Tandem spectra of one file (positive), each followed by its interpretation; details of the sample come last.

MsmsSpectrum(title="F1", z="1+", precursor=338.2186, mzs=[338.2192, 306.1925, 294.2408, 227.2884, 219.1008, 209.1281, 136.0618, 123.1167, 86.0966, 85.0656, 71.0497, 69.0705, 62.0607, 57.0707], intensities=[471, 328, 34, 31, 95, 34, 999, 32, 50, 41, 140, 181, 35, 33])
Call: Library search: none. Ranked ion formulas (unconfirmed): C16H28N5O3+ (score 0.61, explains 72%). The first would be C16H27N5O3 as [M+H]+. Assuming C16H28N5O3+: peaks explained: 306.1925 C15H24N5O2+, 136.0618 C5H6N5+, 86.0966 C5H12N+, 85.0656 C5H9O+, 71.0497 C4H7O+, 69.0705 C5H9+. Losses from the precursor: CH4O to 306.1925. RT = 2.4 min

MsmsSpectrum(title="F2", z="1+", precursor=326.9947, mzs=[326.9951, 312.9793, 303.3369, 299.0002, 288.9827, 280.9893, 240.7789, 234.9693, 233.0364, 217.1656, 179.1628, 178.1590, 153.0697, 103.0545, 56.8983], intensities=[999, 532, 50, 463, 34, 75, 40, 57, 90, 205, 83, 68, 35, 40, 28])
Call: Ion formula probably C15H10ClNaO3P+. This scan alone may not settle the call. Estimated probability 0.79. RT = 2.7 min.
Assigned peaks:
- m/z 326.9951 C15H10ClNaO3P+ precursor
- m/z 312.9793 C14H8ClNaO3P+ loss of CH2
- m/z 288.9827 C14H7ClO3P+ loss of CH3Na
- m/z 153.0697 C12H9+
- m/z 103.0545 C8H7+

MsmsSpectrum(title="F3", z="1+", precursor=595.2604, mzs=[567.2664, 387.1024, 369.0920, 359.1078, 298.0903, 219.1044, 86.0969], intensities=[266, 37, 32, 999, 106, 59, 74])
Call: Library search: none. No confident formula. Losses from the precursor: CO to 567.2664. Small ions: 86.0969 C5H12N+. RT = 2.4 min

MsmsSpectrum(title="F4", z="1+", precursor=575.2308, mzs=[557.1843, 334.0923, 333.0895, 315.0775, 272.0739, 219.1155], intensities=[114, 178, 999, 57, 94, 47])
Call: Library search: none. No confident formula. RT = 2.6 min

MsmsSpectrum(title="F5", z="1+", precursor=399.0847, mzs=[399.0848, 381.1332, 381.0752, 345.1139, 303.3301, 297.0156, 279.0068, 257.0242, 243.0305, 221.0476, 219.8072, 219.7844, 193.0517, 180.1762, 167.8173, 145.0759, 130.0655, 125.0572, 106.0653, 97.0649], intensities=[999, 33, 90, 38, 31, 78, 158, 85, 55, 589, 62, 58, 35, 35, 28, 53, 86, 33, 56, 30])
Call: Likely formula C16H22Cl2N2O4 ([M+Na]+, ion C16H22Cl2N2NaO4+). Estimated probability 0.70. RT = 2.5 min.
Assigned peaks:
- m/z 399.0848 C16H22Cl2N2NaO4+ precursor
- m/z 381.0752 C16H20Cl2N2NaO3+ loss of H2O
- m/z 279.0068 C11H10Cl2N2NaO+
- m/z 257.0242 C11H11Cl2N2O+
- m/z 243.0305 C7H13Cl2N2O3+
- m/z 193.0517 C8H11ClN2Na+
- m/z 145.0759 C9H9N2+
- m/z 130.0655 C9H8N+
- m/z 125.0572 C5H10NaO2+
- m/z 106.0653 C7H8N+
- m/z 97.0649 C6H9O+

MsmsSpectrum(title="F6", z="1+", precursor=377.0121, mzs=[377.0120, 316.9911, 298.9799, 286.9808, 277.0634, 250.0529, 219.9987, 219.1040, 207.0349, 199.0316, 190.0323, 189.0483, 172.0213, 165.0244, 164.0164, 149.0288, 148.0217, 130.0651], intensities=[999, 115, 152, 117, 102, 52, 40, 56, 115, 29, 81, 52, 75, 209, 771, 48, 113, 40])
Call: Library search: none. No confident formula. Losses from the precursor: C2H4O2 to 316.9911. Small ions: 130.0651 C9H8N+. RT = 2.4 min

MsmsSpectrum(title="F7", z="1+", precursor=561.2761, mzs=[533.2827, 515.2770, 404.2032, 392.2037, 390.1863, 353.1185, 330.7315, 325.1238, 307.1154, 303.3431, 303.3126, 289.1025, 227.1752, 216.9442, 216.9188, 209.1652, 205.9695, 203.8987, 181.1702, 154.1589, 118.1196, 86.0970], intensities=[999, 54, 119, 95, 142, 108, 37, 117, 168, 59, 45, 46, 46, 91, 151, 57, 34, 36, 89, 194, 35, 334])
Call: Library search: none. No confident formula. Losses from the precursor: CO to 533.2827. Small ions: 86.0970 C5H12N+. Commonly read as 86.0970 (leucine or isoleucine immonium), though other structures fit. RT = 2.4 min

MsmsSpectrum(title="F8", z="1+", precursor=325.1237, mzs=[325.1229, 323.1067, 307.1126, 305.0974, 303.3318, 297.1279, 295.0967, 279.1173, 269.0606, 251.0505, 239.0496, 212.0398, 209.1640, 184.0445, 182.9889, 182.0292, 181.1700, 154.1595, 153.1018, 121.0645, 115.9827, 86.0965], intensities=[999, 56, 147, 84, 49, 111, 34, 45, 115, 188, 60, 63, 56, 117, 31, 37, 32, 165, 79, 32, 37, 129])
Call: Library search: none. No confident formula. Small ions: 86.0965 C5H12N+. Commonly read as 86.0965 (leucine or isoleucine immonium), though other structures fit. RT = 2.3 min

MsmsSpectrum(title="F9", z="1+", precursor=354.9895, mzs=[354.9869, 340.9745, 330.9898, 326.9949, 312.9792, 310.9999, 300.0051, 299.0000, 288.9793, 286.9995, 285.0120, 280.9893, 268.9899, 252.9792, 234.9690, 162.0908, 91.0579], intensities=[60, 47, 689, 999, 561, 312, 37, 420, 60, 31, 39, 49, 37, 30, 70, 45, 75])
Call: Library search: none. Ranked ion formulas (unconfirmed): C11H8N4O6PS+ (score 0.08, explains 78%). Losses from the precursor: CO to 326.9949, C2H2O to 312.9792, CO2 to 310.9999. RT = 2.7 min

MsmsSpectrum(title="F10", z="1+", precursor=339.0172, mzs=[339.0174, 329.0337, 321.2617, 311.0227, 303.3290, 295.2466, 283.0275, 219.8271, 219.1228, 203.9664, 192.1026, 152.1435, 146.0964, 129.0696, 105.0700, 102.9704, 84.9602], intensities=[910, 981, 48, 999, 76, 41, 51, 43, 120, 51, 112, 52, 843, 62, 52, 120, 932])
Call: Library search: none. No confident formula. Losses from the precursor: CO to 311.0227. Small ions: 105.0700 C8H9+. RT = 2.7 min

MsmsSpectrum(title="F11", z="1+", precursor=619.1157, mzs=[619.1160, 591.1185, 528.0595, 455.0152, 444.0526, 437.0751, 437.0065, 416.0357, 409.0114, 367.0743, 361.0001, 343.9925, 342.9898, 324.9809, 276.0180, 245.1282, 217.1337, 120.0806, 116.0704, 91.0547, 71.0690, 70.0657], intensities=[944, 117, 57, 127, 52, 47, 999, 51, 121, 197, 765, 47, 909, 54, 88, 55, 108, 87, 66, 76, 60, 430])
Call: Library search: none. No confident formula. Small ions: 120.0806 C8H10N+, 116.0704 C5H10NO2+, 91.0547 C7H7+, 70.0657 C4H8N+. Commonly read as 70.0657 (proline immonium), though other structures fit. RT = 2.8 min

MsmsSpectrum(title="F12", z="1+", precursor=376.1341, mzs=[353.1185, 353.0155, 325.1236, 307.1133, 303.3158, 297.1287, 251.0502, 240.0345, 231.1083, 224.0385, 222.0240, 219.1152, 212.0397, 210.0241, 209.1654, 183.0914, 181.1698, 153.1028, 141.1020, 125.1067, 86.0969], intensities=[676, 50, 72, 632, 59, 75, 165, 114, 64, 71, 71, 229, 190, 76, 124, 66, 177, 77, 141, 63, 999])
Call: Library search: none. No confident formula. Small ions: 153.1028 C8H13N2O+, 86.0969 C5H12N+. Commonly read as 86.0969 (leucine or isoleucine immonium), though other structures fit. RT = 2.4 min

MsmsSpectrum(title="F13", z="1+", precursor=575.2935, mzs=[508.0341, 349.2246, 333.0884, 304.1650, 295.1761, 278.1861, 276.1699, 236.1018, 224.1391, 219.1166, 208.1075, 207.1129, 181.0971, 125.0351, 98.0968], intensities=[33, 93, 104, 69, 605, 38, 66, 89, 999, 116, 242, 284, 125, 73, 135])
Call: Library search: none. No confident formula. Small ions: 125.0351 C5H5N2O2+, 98.0968 C6H12N+. RT = 2.3 min

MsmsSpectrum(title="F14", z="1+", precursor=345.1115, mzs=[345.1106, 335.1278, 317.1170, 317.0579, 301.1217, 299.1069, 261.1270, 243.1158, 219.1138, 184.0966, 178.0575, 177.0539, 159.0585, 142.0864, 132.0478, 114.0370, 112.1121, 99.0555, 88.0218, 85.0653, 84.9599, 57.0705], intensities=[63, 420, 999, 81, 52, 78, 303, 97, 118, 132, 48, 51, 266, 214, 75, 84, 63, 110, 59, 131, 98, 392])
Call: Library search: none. No confident formula. Losses from the precursor: CO to 317.1170. Small ions: 142.0864 C7H12NO2+, 112.1121 C7H14N+, 99.0555 C4H7N2O+, 85.0653 C5H9O+. RT = 2.3 min

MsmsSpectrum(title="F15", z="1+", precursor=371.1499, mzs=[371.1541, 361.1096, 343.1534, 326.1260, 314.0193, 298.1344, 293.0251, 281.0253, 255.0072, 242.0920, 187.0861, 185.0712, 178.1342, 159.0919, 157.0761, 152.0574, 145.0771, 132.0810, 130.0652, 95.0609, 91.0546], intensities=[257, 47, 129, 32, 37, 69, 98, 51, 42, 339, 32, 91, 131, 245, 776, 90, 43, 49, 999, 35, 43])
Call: Likely formula C22H18N4O2 ([M+H]+, ion C22H19N4O2+). Estimated probability 0.86. RT = 2.5 min.
Assigned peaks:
- m/z 371.1541 C22H19N4O2+ precursor
- m/z 298.1344 C20H16N3+ loss of C2H3NO2
- m/z 185.0712 C11H9N2O+
- m/z 159.0919 C10H11N2+
- m/z 157.0761 C10H9N2+
- m/z 145.0771 C9H9N2+
- m/z 132.0810 C9H10N+
- m/z 130.0652 C9H8N+
- m/z 91.0546 C7H7+

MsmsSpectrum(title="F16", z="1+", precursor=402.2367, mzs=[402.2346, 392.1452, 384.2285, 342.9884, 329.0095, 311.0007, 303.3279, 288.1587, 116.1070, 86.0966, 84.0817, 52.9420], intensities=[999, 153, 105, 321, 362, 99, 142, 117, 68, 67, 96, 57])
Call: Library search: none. No confident formula. Small ions: 116.1070 C6H14NO+, 86.0966 C5H12N+. Commonly read as 86.0966 (leucine or isoleucine immonium), though other structures fit. RT = 2.8 min

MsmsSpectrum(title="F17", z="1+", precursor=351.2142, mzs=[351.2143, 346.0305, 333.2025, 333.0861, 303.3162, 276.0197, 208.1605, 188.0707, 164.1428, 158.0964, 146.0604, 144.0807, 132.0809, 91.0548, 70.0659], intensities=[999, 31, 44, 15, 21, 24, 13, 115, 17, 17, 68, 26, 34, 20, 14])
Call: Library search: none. No confident formula. Small ions: 158.0964 C11H12N+, 144.0807 C10H10N+, 132.0809 C9H10N+, 91.0548 C7H7+. Commonly read as 91.0548 (benzyl or tropylium), though other structures fit. RT = 2.8 min

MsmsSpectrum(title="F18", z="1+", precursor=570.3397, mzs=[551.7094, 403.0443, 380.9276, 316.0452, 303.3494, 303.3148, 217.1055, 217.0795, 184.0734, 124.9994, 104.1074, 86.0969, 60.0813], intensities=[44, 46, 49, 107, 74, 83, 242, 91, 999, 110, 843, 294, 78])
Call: A weak lead: LPC 18:1;O3, C26H52NO10P, [M+H]+. Estimated probability 0.92. RT = 2.7 min.
Assigned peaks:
- m/z 184.0734 C5H15NO4P+
- m/z 124.9994 C2H6O4P+
- m/z 104.1074 C5H14NO+
- m/z 86.0969 C5H12N+
- m/z 60.0813 C3H10N+

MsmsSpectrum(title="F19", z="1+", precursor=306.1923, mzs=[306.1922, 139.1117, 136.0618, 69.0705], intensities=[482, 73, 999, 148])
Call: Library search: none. Ranked ion formulas (unconfirmed): C15H24N5O2+ (score 0.70, explains 80%). The first would be C15H23N5O2 as [M+H]+. Assuming C15H24N5O2+: peaks explained: 139.1117 C9H15O+, 136.0618 C5H6N5+, 69.0705 C5H9+. RT = 2.3 min

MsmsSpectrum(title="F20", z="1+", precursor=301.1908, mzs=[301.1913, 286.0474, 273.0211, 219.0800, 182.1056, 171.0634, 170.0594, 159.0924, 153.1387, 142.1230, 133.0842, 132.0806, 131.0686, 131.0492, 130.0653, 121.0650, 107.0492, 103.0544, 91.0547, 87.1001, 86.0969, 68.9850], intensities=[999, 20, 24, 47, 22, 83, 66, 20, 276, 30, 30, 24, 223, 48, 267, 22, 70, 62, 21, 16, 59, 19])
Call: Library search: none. No confident formula. Small ions: 159.0924 C10H11N2+, 153.1387 C9H17N2+, 142.1230 C8H16NO+, 131.0492 C9H7O+, 130.0653 C9H8N+, 121.0650 C8H9O+, 107.0492 C7H7O+, 103.0544 C8H7+, 91.0547 C7H7+, 86.0969 C5H12N+. Commonly read as 130.0653 (indole methylene), 86.0969 (leucine or isoleucine immonium), though other structures fit. RT = 2.5 min

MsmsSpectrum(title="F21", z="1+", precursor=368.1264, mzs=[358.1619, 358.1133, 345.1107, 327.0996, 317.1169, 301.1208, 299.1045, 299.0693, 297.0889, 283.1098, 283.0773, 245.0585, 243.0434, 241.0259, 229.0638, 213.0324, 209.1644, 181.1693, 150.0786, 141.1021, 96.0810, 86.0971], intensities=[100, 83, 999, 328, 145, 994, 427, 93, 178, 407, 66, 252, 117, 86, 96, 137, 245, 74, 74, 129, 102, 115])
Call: Likely iron adduct ion: FeC15H26N3O4+. Estimated probability 0.84. RT = 2.4 min

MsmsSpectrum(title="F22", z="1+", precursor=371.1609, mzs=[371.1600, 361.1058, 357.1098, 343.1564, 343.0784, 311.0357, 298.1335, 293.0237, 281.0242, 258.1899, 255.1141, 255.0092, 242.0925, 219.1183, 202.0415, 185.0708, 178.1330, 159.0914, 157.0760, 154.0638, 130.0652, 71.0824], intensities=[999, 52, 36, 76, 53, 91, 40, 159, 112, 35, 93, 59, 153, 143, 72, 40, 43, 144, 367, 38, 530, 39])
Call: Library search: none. No confident formula. Small ions: 157.0760 C10H9N2+, 130.0652 C9H8N+. Commonly read as 130.0652 (indole methylene), though other structures fit. RT = 2.5 min

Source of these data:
Species: Staphylococcus
Acquired on: Q Exactive HF
Preparation in this study: Butanol extraction of culture supernatant; LC-MS/MS on Q Exactive HF.
Project: Staphylococcus epidermidis antimicrobial peptides and heterologous BGC knockout
Keywords: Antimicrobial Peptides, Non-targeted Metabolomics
